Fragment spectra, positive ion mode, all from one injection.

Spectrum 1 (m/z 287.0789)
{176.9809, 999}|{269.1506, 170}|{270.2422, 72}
Ion formula probably C10H15N4O4S+. This scan alone may not settle the call. Much of the strong signal is not assigned to this ion. Observed at 0.4 min.

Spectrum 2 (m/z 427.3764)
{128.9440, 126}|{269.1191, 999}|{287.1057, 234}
Ion formula C26H51O4+; adduct and structure open. This scan alone may not settle the call. Much of the strong signal is not assigned to this ion. Observed at 0.3 min.

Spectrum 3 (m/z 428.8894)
{98.9840, 999}|{208.9523, 520} C3H8Cl2O4P+|{318.9211, 92}|{341.0164, 86}|{359.0271, 140}
[M+H]+ of C9H15Cl6O4P; probably Tris(1,3-dichloro-2-propyl) phosphate, O=P(OC(CCl)CCl)(OC(CCl)CCl)OC(CCl)CCl or a near isomer. Class: Organic phosphoric acids and derivatives. (p = 0.77). Observed at 0.3 min.
Ranked candidates for C9H15Cl6O4P [M+H]+: 0.40 Tris(1,3-dichloro-2-propyl) phosphate, O=P(OC(CCl)CCl)(OC(CCl)CCl)OC(CCl)CCl; 0.60 not listed

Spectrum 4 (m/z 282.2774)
{95.0853, 105} C7H11+|{97.1009, 146} C7H13+|{100.0754, 70} C5H10NO+|{109.1008, 91} C8H13+|{111.0802, 55} C7H11O+|{111.1166, 105} C8H15+|{114.0910, 128} C6H12NO+|{121.1007, 90} C9H13+|{125.0957, 56} C8H13O+|{128.1065, 100} C7H14NO+|{135.1163, 127} C10H15+|{142.1221, 66} C8H16NO+|{149.1320, 115} C11H17+|{163.1475, 79}|{177.1632, 59}|{247.2411, 367} C18H31+ (H2O + NH3 lost)|{265.2517, 320} C18H33O+ (NH3 lost)|{282.2782, 999} C18H36NO+ (precursor)
Tentatively the lipid FA 18:1 amide (C18H35NO, [M+H]+). (p = 0.53). Observed at 0.1 min.

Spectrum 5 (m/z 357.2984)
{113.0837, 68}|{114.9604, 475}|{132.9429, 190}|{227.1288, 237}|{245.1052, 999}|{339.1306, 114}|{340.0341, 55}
Ion formula probably C21H41O4+. This scan alone may not settle the call. Much of the strong signal is not assigned to this ion. Observed at 0.3 min.

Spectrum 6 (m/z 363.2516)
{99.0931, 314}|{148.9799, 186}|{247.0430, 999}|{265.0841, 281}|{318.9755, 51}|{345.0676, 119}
Ion formula probably C22H35O4+. This scan alone may not settle the call. Much of the strong signal is not assigned to this ion. Observed at 0.4 min.

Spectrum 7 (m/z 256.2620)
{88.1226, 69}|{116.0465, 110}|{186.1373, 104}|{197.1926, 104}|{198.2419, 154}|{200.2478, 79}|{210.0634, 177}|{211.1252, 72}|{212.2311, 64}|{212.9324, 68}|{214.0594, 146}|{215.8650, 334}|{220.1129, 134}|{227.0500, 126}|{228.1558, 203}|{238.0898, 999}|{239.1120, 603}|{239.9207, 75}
Ion formula probably C16H34NO+. Much of the strong signal is not assigned to this ion. Observed at 0.2 min.

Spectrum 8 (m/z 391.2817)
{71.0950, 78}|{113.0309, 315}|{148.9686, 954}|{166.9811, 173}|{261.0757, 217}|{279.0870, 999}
Ion formula probably C24H39O4+. This scan alone may not settle the call. Much of the strong signal is not assigned to this ion. Observed at 0.1 min.

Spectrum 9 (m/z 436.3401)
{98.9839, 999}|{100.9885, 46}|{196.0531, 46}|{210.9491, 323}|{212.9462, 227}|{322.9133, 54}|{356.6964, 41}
Ion formula probably C26H46NO4+. This scan alone may not settle the call. Much of the strong signal is not assigned to this ion. Observed at 0.3 min.

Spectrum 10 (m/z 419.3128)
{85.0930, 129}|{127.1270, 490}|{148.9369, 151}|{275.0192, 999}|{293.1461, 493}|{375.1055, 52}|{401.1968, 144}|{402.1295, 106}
Ion formula probably C26H43O4+. This scan alone may not settle the call. Much of the strong signal is not assigned to this ion. Observed at 0.5 min.

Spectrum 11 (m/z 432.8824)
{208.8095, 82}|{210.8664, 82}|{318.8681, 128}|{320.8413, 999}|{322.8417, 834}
Likely inorganic or metal-containing ion. This scan alone may not settle the call. (p = 0.78). Observed at 0.2 min.

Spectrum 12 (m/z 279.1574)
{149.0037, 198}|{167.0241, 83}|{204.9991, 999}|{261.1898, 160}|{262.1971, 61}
Ion formula C16H23O4+; adduct and structure open. This scan alone may not settle the call. Much of the strong signal is not assigned to this ion. Observed at 0.4 min.

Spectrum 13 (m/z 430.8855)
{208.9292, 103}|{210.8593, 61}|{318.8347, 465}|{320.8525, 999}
Likely inorganic or metal-containing ion. (p = 0.65). Observed at 0.2 min.

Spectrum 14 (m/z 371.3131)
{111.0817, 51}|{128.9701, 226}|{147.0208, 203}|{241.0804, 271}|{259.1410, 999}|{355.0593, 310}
Ion formula C22H43O4+; adduct and structure open. This scan alone may not settle the call. Much of the strong signal is not assigned to this ion. Observed at 0.5 min.

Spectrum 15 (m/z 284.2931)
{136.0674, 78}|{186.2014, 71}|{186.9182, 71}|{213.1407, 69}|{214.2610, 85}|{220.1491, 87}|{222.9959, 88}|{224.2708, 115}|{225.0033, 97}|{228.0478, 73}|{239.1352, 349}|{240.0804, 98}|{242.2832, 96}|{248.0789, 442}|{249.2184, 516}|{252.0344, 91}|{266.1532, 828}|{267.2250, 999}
Ion formula probably C18H38NO+. Much of the strong signal is not assigned to this ion. Observed at 0.1 min.

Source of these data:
Organism or sample type: Mus musculus
MS platform: LTQ Orbitrap Velos
Sample metadata: method: LC-MS/MS lipidomics, positive mode, C18 150 mm; time: 1 days; material: brain cortex; treatment: West Nile virus E218A mutant; strain: C57BL/6J; extract: MPLEx chloroform/methanol, lipid phase
Data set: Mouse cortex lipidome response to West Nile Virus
